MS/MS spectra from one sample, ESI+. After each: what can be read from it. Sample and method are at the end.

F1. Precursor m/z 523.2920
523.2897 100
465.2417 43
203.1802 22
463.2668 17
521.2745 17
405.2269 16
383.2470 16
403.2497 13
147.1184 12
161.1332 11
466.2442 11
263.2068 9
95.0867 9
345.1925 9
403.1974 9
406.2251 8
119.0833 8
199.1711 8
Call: Ion formula probably C28H43O9+. This scan alone may not settle the call. Eluted at 5.9 min.

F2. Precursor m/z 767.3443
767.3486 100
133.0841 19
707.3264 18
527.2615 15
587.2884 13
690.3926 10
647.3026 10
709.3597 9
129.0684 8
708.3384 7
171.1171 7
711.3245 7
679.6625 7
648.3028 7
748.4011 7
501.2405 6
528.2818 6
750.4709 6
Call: Ion formula probably C36H56NaO16+. This scan alone may not settle the call. Eluted at 5.9 min.

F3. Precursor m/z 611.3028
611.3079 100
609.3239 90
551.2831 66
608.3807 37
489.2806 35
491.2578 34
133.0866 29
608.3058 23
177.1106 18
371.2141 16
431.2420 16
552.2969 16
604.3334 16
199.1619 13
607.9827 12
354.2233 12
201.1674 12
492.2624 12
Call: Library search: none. No formula scored well. Losses from the precursor: C2H4O2 to 551.2831. Eluted at 5.9 min.

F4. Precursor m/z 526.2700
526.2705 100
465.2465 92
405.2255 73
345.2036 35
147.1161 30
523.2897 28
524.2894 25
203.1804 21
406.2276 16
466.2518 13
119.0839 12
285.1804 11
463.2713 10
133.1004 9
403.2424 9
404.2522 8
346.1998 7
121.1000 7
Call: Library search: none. No formula scored well. By mass alone: 147.1161 C11H15+. Eluted at 5.9 min.

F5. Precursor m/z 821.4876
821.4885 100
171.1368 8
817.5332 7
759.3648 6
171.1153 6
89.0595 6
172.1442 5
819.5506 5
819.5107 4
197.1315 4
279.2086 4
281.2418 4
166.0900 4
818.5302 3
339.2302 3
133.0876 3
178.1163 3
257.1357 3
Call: Ion formula probably C39H74NaO16+. This ion alone may not settle the call. Eluted at 5.9 min.

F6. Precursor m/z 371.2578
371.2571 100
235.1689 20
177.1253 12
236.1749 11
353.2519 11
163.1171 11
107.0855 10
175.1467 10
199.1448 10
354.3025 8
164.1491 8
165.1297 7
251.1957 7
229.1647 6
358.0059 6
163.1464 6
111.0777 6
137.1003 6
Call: The ion is C24H35O3+. Eluted at 5.9 min.

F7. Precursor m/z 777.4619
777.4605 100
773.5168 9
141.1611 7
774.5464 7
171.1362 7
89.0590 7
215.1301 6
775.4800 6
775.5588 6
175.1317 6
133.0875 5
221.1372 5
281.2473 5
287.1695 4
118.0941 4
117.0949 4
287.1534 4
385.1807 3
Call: Ion formula probably C39H69O15+. Eluted at 5.9 min.

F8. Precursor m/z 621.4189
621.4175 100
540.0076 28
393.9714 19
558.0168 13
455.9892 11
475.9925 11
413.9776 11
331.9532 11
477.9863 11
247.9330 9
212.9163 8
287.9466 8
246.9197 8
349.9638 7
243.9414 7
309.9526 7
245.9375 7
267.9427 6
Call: Ion formula probably C30H62NaO11+. This ion alone may not settle the call. Some main peaks are unassigned, so the spectrum may be mixed. Eluted at 5.9 min.

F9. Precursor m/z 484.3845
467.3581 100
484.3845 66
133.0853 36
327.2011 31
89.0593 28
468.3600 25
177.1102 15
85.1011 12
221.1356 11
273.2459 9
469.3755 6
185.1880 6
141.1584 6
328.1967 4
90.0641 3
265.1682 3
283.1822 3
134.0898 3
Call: Tentatively CCCCCCCCCCOCCOCCOCCOCCOCCOCCOCCO or a related isomer (C24H50O8, [M+NH4]+). Estimated probability 0.56. Eluted at 6.0 min.
Assigned peaks: 85.1011 C6H13+; 89.0593 C4H9O2+; 327.2011 C14H31O8+; 467.3581 C24H51O8+ (NH3 lost); 484.3845 precursor
Structure candidates for C24H50O8 [M+NH4]+, most likely first: CCCCCCCCCCOCCOCCOCCOCCOCCOCCOCCO 0.56; CC(C)CCCCCCCOCCOCCOCCOCCOCCOCCOCCO 0.06; other 0.38

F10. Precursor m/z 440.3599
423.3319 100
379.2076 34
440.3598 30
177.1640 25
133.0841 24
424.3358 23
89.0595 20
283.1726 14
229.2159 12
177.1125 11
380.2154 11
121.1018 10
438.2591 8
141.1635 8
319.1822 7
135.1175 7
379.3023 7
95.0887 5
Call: Ion formula probably C22H50NO7+. This scan alone may not settle the call. Estimated probability 0.73. Eluted at 6.0 min.
Assigned peaks: 89.0595 C4H9O2+; 121.1018 C9H13+; 135.1175 C10H15+; 141.1635 C10H21+; 177.1640 C13H21+; 229.2159 C14H29O2+; 423.3319 C22H47O7+ (NH3 lost); 440.3598 precursor
Structure candidates for C22H46O7 [M+NH4]+, most likely first: CCCCCCCCCCOCCOCCOCCOCCOCCOCCO 0.24; CCCCCCC(CCC)OCCOCCOCCOCCOCCOCCO 0.05; other 0.71

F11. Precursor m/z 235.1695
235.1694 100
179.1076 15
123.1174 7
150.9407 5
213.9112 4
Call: Likely formula C15H22O2 ([M+H]+, ion C15H23O2+). This scan alone may not settle the call. Estimated probability 0.79. Eluted at 6.0 min.
Assigned peaks: 123.1174 C9H15+; 179.1076 C11H15O2+ (C4H8 lost); 235.1694 precursor

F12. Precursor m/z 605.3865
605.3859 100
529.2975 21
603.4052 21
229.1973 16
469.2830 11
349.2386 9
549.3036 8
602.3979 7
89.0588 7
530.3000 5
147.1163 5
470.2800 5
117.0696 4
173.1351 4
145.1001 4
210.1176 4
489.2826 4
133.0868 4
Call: Ion formula probably C29H58NaO11+. This ion alone may not settle the call. Eluted at 6.0 min.

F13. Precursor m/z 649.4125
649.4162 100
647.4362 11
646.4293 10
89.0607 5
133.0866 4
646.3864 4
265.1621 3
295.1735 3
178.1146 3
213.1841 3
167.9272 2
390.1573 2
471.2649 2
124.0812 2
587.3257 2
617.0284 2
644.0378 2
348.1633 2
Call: The ion is C31H62NaO12+. This ion alone may not settle the call. Eluted at 6.0 min.

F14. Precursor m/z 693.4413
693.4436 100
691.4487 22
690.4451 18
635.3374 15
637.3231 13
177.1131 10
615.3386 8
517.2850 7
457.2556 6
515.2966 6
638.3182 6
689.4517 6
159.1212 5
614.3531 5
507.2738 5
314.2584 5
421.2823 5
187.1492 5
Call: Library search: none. No formula scored well. Eluted at 6.0 min.

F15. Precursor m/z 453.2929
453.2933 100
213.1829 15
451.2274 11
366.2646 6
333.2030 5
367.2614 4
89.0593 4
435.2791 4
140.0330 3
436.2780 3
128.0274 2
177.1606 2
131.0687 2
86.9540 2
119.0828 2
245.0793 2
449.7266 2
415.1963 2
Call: The ion is C22H42N2NaO6+. This ion alone may not settle the call. Eluted at 6.0 min.

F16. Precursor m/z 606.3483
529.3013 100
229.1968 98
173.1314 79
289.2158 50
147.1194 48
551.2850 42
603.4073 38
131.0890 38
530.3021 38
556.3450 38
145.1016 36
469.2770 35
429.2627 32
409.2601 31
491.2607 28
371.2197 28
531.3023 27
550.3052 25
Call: Ion formula probably C29H52NO12+. This scan alone may not settle the call. Eluted at 6.0 min.

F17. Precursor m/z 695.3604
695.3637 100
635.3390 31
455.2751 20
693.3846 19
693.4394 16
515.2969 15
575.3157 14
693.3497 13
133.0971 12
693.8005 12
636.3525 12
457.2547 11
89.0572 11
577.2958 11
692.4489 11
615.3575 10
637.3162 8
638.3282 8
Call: Ion formula probably C36H55O13+. This scan alone may not settle the call. Eluted at 6.1 min.

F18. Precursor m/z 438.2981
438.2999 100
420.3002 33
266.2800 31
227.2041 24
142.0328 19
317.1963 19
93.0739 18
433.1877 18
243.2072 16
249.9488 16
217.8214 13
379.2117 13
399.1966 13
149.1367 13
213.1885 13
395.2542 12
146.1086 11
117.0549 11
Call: Ion formula probably C21H45NO6P+. This scan alone may not settle the call. Eluted at 6.1 min.

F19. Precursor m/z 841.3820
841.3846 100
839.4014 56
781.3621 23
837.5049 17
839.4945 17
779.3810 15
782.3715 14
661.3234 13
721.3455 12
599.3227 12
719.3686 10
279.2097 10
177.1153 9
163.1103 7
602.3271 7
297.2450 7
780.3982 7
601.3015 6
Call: Ion formula probably C41H54N8NaO10+. This scan alone may not settle the call. Eluted at 6.1 min.

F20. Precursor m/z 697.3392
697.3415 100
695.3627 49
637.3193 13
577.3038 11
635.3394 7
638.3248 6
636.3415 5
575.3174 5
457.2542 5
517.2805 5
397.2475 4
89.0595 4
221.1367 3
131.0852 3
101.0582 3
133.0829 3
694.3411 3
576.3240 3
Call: Ion formula probably C33H54NaO14+. This scan alone may not settle the call. Eluted at 6.1 min.

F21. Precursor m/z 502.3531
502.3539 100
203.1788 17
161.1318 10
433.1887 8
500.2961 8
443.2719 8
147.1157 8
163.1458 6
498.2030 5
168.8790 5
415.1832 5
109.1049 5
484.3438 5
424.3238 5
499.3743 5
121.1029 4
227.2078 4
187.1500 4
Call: Ion formula probably C30H48NO5+. Eluted at 6.1 min.

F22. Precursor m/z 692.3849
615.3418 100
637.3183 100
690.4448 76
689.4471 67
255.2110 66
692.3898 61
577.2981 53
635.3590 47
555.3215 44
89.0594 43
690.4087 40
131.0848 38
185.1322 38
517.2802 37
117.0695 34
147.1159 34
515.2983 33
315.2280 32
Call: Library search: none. No formula scored well. By mass alone: 131.0848 C10H11+, 117.0695 C9H9+, 89.0594 C4H9O2+. Possible markers: 89.0594 (polyethylene glycol unit). Eluted at 6.1 min.

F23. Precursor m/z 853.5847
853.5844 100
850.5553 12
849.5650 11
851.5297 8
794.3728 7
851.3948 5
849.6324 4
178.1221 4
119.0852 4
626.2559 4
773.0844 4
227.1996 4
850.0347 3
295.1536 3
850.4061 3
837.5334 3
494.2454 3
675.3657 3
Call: Ion formula probably C42H86NaO15+. This ion alone may not settle the call. Eluted at 6.1 min.

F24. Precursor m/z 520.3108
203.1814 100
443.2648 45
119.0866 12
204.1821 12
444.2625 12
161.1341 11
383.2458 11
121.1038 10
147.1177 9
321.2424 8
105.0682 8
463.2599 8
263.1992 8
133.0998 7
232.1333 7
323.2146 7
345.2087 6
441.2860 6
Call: The ion is C25H46NO10+. This scan alone may not settle the call. Eluted at 6.1 min.

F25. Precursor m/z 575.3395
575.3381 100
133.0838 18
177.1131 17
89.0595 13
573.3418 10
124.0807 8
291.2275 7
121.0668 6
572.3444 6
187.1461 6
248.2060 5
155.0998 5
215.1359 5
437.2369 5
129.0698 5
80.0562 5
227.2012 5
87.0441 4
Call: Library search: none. No formula scored well. By mass alone: 129.0698 C10H9+, 89.0595 C4H9O2+, 87.0441 C4H7O2+. Possible markers: 89.0595 (polyethylene glycol unit). Eluted at 6.1 min.

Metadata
Source: Homo sapiens
Instrument: maXis
Study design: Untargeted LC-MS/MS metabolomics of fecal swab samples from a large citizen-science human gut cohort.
Clinical group: healthy
Material: feces
Extract: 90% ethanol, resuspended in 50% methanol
Data set: AmericanGut3K dataset
Repository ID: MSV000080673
